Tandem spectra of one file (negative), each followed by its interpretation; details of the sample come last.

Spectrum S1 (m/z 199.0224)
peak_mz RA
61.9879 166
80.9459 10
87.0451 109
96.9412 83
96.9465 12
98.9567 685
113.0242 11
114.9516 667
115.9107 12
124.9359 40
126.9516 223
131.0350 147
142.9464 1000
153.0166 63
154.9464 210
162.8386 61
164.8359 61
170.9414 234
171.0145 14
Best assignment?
Reads as inorganic or metal-containing ion. Confidence 0.80.

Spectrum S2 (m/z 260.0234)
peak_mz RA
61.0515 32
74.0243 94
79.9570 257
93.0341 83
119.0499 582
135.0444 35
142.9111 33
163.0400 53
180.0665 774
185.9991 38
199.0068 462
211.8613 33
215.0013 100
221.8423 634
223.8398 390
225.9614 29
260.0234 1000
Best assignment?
Peaks explained: 180.0665 C9H10NO3-, 119.0499 C8H7O-. Tentatively tyrosine O-sulfate, NC(Cc1ccc(OS(=O)(=O)O)cc1)C(=O)O (C9H11NO6S, [M-H]-). Confidence 0.59.
Structure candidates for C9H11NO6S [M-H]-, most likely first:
0.59 tyrosine O-sulfate, NC(Cc1ccc(OS(=O)(=O)O)cc1)C(=O)O
0.41 none of these

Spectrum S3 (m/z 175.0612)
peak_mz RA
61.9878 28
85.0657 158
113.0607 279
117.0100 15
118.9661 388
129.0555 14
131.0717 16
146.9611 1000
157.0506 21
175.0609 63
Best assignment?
Main product ions: 113.0607 C6H9O2-, 85.0657 C5H9O-. Ion formula C7H11O5-; adduct and structure open. Much of the strong signal is not assigned to this ion.

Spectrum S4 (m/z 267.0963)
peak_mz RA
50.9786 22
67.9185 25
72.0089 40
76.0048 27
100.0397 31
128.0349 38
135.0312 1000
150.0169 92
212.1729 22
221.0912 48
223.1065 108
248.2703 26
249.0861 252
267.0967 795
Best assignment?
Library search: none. Formula: undetermined. Mass differences fit H2O to 249.0861, CO2 to 223.1065.

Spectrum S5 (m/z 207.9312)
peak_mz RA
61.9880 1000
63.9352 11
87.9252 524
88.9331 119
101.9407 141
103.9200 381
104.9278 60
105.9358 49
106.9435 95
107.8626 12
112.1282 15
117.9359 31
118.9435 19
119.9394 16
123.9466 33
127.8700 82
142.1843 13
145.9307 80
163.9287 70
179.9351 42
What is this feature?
Reads as inorganic or metal-containing ion. Confidence 0.80.

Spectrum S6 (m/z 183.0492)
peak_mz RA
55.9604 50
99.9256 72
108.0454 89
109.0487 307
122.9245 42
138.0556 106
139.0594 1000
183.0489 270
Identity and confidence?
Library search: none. Formula: undetermined. Mass differences fit CO2 to 139.0594, C2H2O3 to 109.0487.

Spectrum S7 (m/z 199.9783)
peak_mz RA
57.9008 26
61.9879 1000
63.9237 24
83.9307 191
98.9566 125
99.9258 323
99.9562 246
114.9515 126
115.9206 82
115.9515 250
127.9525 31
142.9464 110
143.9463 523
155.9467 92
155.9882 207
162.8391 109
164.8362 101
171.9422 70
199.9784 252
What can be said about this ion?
Reads as inorganic or metal-containing ion. Confidence 0.80.

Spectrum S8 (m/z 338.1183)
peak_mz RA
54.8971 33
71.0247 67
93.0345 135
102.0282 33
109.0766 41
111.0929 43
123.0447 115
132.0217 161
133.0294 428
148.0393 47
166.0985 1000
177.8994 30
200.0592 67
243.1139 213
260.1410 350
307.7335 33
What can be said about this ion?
Tentatively CC1(C)SC(CNC(=O)C(N)c2ccc(O)cc2)NC1C(=O)O (C15H21N3O4S, [M-H]-). Confidence 0.53.
Structure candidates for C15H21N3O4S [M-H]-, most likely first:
0.53 CC1(C)SC(CNC(=O)C(N)c2ccc(O)cc2)NC1C(=O)O
0.47 none of these

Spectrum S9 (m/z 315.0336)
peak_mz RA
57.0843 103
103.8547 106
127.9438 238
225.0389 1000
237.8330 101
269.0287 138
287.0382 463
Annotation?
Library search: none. Formula: undetermined. Mass differences fit CO to 287.0382, CH2O2 to 269.0287.

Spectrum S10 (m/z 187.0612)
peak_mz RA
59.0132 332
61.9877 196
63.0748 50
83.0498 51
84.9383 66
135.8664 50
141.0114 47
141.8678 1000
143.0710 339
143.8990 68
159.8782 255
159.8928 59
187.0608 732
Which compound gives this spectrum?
Tentative composition C8H11O5-. This spectrum alone may not be enough to confirm it. Much of the strong signal is not assigned to this ion.

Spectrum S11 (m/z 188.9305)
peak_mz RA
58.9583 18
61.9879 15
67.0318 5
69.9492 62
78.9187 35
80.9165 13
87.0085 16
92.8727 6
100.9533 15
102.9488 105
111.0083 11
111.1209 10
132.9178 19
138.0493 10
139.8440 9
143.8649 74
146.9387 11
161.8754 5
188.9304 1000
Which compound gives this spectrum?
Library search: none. Formula: undetermined.

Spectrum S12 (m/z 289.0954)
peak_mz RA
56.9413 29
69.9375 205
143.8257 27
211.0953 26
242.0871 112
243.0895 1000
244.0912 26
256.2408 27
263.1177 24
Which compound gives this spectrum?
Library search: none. Formula candidates: C11H18N2O5P- (score 0.09, explains 36%). Mass differences fit CH2O2 to 243.0895.

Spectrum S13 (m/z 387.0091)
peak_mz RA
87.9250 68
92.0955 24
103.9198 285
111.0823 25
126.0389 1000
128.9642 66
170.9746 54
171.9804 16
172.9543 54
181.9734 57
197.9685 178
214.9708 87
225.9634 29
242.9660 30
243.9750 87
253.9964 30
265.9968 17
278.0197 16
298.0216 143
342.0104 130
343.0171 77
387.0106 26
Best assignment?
Reads as inorganic or metal-containing ion. Confidence 0.80.

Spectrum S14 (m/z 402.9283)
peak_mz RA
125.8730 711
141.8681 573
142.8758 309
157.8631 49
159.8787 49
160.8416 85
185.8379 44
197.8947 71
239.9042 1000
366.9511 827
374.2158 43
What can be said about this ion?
Reads as inorganic or metal-containing ion. Confidence 0.80.

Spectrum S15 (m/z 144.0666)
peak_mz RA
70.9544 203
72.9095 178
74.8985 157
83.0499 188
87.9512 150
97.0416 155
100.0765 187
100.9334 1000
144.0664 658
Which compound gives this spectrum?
Fragment formulas: 100.0765 C5H10NO-, 83.0499 C5H7O-. Tentative composition C6H10NO3-. Much of the strong signal is not assigned to this ion.

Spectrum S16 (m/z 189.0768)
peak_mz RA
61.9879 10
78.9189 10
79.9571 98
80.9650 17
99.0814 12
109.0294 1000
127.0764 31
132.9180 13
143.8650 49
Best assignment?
Likely formula C8H14O5 ([M-H]-, ion C8H13O5-). Confidence 0.88.

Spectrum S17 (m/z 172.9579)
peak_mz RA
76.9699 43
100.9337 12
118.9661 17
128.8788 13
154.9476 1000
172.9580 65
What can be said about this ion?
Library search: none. Formula candidates: C5H2ClN2OS- (score 0.43, explains 64%). Mass differences fit H2O to 154.9476.

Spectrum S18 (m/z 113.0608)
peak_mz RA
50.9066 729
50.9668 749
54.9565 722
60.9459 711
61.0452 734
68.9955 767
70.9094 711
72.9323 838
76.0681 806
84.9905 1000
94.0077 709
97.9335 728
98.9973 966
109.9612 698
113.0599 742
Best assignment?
Tentative composition C6H9O2-. Much of the strong signal is not assigned to this ion.

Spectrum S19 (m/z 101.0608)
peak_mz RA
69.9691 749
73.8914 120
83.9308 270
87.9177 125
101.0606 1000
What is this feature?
Ion formula C5H9O2-; adduct and structure open.

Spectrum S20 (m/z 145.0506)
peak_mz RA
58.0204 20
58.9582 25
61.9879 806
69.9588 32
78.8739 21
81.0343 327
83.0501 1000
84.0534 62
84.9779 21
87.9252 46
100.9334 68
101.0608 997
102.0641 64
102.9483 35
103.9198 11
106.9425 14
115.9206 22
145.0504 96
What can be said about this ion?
Tentative composition C6H9O4-. This spectrum alone may not be enough to confirm it. Confidence 0.72.

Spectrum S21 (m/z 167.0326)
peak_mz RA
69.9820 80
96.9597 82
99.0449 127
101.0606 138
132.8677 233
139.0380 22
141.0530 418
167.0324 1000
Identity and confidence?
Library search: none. Formula: undetermined.

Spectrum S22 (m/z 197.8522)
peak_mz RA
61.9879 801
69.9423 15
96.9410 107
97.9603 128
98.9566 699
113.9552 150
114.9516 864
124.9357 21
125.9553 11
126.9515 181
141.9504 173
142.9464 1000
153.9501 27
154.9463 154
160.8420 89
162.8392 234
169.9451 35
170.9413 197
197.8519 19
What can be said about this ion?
Reads as inorganic or metal-containing ion. Confidence 0.80.
